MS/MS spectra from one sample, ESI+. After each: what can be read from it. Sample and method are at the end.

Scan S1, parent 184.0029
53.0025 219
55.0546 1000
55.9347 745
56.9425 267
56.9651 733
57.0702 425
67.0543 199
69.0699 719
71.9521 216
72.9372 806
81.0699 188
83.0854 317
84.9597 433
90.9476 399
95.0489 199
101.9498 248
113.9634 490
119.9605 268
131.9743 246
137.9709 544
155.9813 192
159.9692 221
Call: Reads as inorganic or metal-containing ion. Retention time: 10.7 min.

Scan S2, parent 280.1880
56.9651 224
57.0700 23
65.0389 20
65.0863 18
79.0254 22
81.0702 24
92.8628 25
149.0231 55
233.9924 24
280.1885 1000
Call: Composition C14H27NNaO3+; not identified further. This ion alone may not settle the call. Retention time: 10.8 min.

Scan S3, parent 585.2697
65.0388 29
87.8808 31
89.9046 31
140.1224 31
195.0913 58 C13H11N2+
209.1070 244 C14H13N2+
210.1138 40
225.1018 63 C14H13N2O+
237.1010 157 C15H13N2O+
238.1100 39
253.1333 1000 C16H17N2O+
254.1381 193
323.7274 34
342.3315 39
345.1438 438 C18H21N2O5+
353.0644 36
585.2695 542 C33H37N4O6+ precursor
Call: Ion C33H37N4O6+, likely [M+H]+ of C33H36N4O6; structure open. Class: Tetrapyrroles and derivatives. Retention time: 10.8 min.
Structure candidates for C33H36N4O6 [M+H]+, most likely first: C=CC1=C(C)C(=Cc2[nH]c(Cc3[nH]c(C=C4NC(=O)C(C)=C4CCC(=O)O)c(CCC(=O)O)c3C)c(C)c2C=C)NC1=O (0.14); C=CC1=C(C)C(=O)NC1=Cc1[nH]c(Cc2[nH]c(C=C3NC(=O)C(C)=C3CCC(=O)O)c(CCC(=O)O)c2C)c(C=C)c1C (0.07); C=C=c1c(C)c(O)[nH]c1=Cc1[nH]c(Cc2[nH]c(C=c3[nH]c(O)c(C)c3=CCC(=O)O)c(CCC(=O)O)c2C)c(C)c1C=C (0.04); not listed (0.75)

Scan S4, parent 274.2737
56.9652 350
57.0702 233 C4H9+
70.0652 312 C4H8N+
88.0758 108 C4H10NO+ loss of C12H26O
106.0858 94 C4H12NO2+ loss of C12H24
274.2744 1000 C16H36NO2+ precursor
Call: Ion C16H36NO2+, likely [M+H]+ of C16H35NO2; structure open. Retention time: 11.1 min.
Structure candidates, most likely first: Lauryldiethanolamine, CCCCCCCCCCCCN(CCO)CCO as [M+H]+ (0.44); Palmitic acid, CCCCCCCCCCCCCCCC(=O)O as [M+NH4]+ (0.14); not listed (0.42)

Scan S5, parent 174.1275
50.0156 57 C4H2+•
51.0234 163 C4H3+ loss of C8H13N
56.9651 40
58.0655 74 C3H8N+ loss of C9H8
63.0232 46 C5H3+ loss of C7H13N
74.0152 42
79.0542 44 C6H7+ loss of C6H9N
90.9033 46
91.0542 173 C7H7+ loss of C5H9N
97.0076 77
117.0577 96 C8H7N+•
118.0654 142 C8H8N+ loss of C4H8
122.0194 93
130.0653 199 C9H8N+ loss of C3H8
132.0045 46
132.0809 178 C9H10N+ loss of C3H6
144.0808 214 C10H10N+ loss of C2H6
145.0889 45 C10H11N+•
150.0143 200
158.0969 43 C11H12N+ loss of CH4
174.1277 1000 C12H16N+ precursor
Call: Likely 2,2,4-Trimethyl-1,2-dihydroquinoline, CC1=CC(C)(C)Nc2ccccc21 (C12H15N, [M+H]+). Retention time: 11.1 min.
Structure candidates for C12H15N [M+H]+, most likely first: 2,2,4-Trimethyl-1,2-dihydroquinoline, CC1=CC(C)(C)Nc2ccccc21 (0.82); not listed (0.18)

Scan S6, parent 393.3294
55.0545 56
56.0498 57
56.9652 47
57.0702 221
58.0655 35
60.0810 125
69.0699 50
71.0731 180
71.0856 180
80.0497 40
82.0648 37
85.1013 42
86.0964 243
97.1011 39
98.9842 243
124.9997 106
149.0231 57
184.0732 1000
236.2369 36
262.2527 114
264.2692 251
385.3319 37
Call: Fragments with one fitting formula: 86.0964 C5H12N+, 71.0856 C5H11+, 60.0810 C3H10N+, 57.0702 C4H9+, 56.0498 C3H6N+, 55.0545 C4H7+. Retention time: 11.2 min.

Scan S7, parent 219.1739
50.0155 166 C4H2+•
51.0233 516 C4H3+ loss of C11H20O
52.0268 40
53.0389 338 C4H5+ loss of C11H18O
55.0544 44 C4H7+ loss of C11H16O
56.9652 55
65.0388 42 C5H5+ loss of C10H18O
69.0700 56 C5H9+ loss of C10H14O
77.0385 51 C6H5+ loss of C9H18O
78.0465 62
81.0698 38 C6H9+ loss of C9H14O
91.0541 61 C7H7+ loss of C8H16O
95.0491 758 C6H7O+ loss of C9H16
104.0453 30
105.0448 55
119.0854 35 C9H11+ loss of C6H12O
133.1012 57 C10H13+ loss of C5H10O
135.0801 41 C9H11O+ loss of C6H12
141.0004 380
197.2305 32
203.1444 68
219.1744 1000 C15H23O+ precursor
Call: Ion C15H23O+, likely [M+H]+ of C15H22O; structure open. Retention time: 11.3 min.

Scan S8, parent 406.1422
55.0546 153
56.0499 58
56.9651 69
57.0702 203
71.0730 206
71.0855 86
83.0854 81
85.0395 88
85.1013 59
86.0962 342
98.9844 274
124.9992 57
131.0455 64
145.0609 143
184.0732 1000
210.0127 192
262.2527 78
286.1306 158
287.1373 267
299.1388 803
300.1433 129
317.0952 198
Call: Fragments with one fitting formula: 145.0609 C5H9N2O3+, 86.0962 C5H12N+, 85.1013 C6H13+, 85.0395 C3H5N2O+, 83.0854 C6H11+, 71.0855 C5H11+, 57.0702 C4H9+, 56.0499 C3H6N+, 55.0546 C4H7+. Retention time: 11.3 min.

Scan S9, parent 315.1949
55.0545 56 C4H7+
57.0703 96 C4H9+
60.0448 100
62.0087 70
65.0394 54 C5H5+
79.0545 73 C6H7+
88.0392 324
91.0543 84 C7H7+
91.9224 80
109.1320 60
115.0533 63 C9H7+
115.1045 60
128.0624 96 C10H8+•
187.1121 820 C13H15O+ loss of C7H12O2
213.1262 76
315.1954 1000 C20H27O3+ precursor
Call: Tentative composition C20H27O3+. Retention time: 12.1 min.
Structure candidates for C20H26O3 [M+H]+, most likely first: CC(C)c1ccc2c(c1)C(=O)CC1C(C)(C(=O)O)CCCC21C (0.10); not listed (0.90)

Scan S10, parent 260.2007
51.0233 26
53.0391 31
56.9651 69
57.0702 104 C4H9+
65.0387 30
91.0540 25
95.0494 75 C6H7O+ loss of C11H19N
119.0856 21
130.0652 29
189.1148 79
204.1383 1000 C13H18NO+ loss of C4H8
205.1418 153
218.1514 108
219.1548 22
260.2010 110 C17H26NO+ precursor
Call: Ion C17H26NO+, likely [M+H]+ of C17H25NO; structure open. Retention time: 12.4 min.

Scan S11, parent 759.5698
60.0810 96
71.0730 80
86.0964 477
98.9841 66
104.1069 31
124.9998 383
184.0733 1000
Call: Probably PC 34:2, C42H80NO8P, as [M+H]+. The selected precursor is its M+1 isotope peak. Retention time: 12.5 min.

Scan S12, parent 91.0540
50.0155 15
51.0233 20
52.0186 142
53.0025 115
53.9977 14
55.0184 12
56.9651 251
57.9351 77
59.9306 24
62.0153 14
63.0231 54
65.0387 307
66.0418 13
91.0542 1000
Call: Tentative composition C7H7+. The call may need more than this one scan. Retention time: 13.0 min.

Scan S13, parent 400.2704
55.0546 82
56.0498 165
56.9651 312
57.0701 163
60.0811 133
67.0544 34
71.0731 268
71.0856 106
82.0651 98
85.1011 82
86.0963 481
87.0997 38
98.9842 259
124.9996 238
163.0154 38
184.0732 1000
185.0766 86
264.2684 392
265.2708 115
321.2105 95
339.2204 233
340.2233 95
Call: Fragments with one fitting formula: 86.0963 C5H12N+, 85.1011 C6H13+, 82.0651 C5H8N+, 71.0856 C5H11+, 60.0811 C3H10N+, 57.0701 C4H9+, 56.0498 C3H6N+, 55.0546 C4H7+. Retention time: 13.8 min.

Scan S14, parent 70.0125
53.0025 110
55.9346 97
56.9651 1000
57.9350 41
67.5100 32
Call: Reads as inorganic or metal-containing ion. Retention time: 14.3 min.

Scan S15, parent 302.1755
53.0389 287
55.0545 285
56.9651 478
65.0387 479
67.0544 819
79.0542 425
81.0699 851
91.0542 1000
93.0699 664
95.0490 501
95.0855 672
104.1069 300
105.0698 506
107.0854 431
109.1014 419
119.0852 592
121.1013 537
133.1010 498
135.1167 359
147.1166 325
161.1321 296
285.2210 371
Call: Candidate ion formulas, none certain: C18H24NO3+ (score 0.38, explains 91%). Fragments with one fitting formula: 161.1321 C12H17+, 147.1166 C11H15+, 135.1167 C10H15+, 133.1010 C10H13+, 121.1013 C9H13+, 119.0852 C9H11+, 109.1014 C8H13+, 107.0854 C8H11+, 105.0698 C8H9+, 104.1069 C5H14NO+, 95.0855 C7H11+, 95.0490 C6H7O+, 93.0699 C7H9+, 91.0542 C7H7+, 81.0699 C6H9+, 79.0542 C6H7+, 67.0544 C5H7+, 65.0387 C5H5+, 55.0545 C4H7+, 53.0389 C4H5+. Commonly read as 104.1069 (choline), 91.0542 (benzyl or tropylium), though other structures fit. Retention time: 14.4 min.

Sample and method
Species: Homo sapiens
Mass spectrometer: Q Exactive
Study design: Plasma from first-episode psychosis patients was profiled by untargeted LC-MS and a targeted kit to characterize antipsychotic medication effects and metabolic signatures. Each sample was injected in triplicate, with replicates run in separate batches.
Material: plasma
Clinical group: first episode psychosis
Data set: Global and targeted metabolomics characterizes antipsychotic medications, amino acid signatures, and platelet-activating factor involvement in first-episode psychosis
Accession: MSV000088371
